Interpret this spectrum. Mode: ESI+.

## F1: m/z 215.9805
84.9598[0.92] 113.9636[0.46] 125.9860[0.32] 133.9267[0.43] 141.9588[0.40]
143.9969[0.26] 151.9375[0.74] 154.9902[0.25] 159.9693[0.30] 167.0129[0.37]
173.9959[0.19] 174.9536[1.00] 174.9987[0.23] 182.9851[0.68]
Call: Reads as inorganic or metal-containing ion. RT 208 s.

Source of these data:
Acquired on: Q Exactive
Sample metadata: method: C18 RP-UHPLC, Q Exactive, positive mode; run type: blank
Tags: Urine, Plasma, metabolomics
